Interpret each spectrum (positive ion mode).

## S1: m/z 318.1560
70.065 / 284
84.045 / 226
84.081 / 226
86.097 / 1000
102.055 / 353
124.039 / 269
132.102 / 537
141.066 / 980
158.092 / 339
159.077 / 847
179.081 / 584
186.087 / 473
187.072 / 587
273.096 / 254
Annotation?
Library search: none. No confident formula. Small ions: 102.055 C4H8NO2+, 86.097 C5H12N+, 84.081 C5H10N+, 84.045 C4H6NO+, 70.065 C4H8N+. tR 43 s.

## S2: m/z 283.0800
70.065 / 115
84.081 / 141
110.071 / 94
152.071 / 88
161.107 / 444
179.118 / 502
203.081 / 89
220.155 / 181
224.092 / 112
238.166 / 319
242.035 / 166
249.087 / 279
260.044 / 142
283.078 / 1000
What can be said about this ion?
Best ion formula, uncertain: C16H12NO4+. The selected precursor is its M+1 isotope peak. tR 43 s.

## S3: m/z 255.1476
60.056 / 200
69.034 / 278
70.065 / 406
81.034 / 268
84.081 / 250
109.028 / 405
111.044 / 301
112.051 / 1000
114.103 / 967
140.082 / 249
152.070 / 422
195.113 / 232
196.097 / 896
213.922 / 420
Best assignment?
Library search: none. No confident formula. Small ions: 84.081 C5H10N+, 70.065 C4H8N+, 69.034 C4H5O+. tR 44 s.

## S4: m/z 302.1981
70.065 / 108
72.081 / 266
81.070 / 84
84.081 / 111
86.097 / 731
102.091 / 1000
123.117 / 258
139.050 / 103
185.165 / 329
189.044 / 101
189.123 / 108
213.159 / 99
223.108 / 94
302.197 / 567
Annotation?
Likely formula C15H27NO5 ([M+H]+, ion C15H28NO5+). A better scan would help confirm this. Estimated probability 0.72. tR 45 s.
Peaks: 70.065 = C4H8N+; 72.081 = C4H10N+; 81.070 = C6H9+; 84.081 = C5H10N+; 86.097 = C5H12N+; 102.091 = C5H12NO+; 123.117 = C9H15+ (C6H13NO5 lost); 302.197 = C15H28NO5+ precursor
Ranked candidates for C15H27NO5 [M+H]+: CC1(C)CC(OC(=O)CCC(=O)O)CC(C)(C)N1CCO, p=46%; CC1(C)CC(O)CC(C)(C)N1CCOC(=O)CCC(=O)O, p=3%; CCON1C(C)(C)CC(OC(=O)CCC(=O)O)CC1(C)C, p=3%; not listed, p=48%

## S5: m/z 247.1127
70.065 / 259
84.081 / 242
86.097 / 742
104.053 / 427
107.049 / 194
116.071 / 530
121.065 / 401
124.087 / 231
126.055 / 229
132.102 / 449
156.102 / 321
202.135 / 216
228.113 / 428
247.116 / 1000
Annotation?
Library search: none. No confident formula. Small ions: 116.071 C5H10NO2+, 86.097 C5H12N+, 84.081 C5H10N+, 70.065 C4H8N+. tR 45 s.

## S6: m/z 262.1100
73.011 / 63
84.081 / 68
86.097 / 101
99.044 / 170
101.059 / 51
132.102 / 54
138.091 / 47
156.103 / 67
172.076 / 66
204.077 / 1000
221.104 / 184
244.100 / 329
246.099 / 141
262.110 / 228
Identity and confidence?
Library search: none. No confident formula. Losses from the precursor: H2O to 244.100. Small ions: 156.103 C8H14NO2+, 86.097 C5H12N+, 84.081 C5H10N+. tR 45 s.

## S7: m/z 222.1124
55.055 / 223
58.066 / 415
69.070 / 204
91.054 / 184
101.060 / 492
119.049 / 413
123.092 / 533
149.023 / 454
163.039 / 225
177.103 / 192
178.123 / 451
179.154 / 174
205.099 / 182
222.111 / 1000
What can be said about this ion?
Likely formula C12H15NO3 ([M+H]+, ion C12H16NO3+). Estimated probability 0.83. tR 46 s.
Peaks: 55.055 = C4H7+ (C8H9NO3 lost); 58.066 = C3H8N+ (C9H8O3 lost); 69.070 = C5H9+ (C7H7NO3 lost); 91.054 = C7H7+ (C5H9NO3 lost); 101.060 = C5H9O2+ (C7H7NO lost); 119.049 = C8H7O+ (C4H9NO2 lost); 149.023 = C8H5O3+ (C4H11N lost); 163.039 = C9H7O3+ (C3H9N lost); 178.123 = C11H16NO+ (CO2 lost); 222.111 = C12H16NO3+ precursor

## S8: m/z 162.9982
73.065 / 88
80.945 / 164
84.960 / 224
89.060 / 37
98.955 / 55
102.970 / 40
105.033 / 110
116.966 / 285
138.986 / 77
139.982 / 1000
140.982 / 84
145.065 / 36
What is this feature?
Likely inorganic or metal-containing ion. Estimated probability 0.80. tR 46 s.

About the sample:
Organism: Rattus norvegicus
Mass spectrometer: Q Exactive
Preparation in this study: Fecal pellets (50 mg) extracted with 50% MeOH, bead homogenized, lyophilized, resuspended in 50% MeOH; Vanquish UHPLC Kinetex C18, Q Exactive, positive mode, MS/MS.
Material: feces
Title: ONR RatStudy
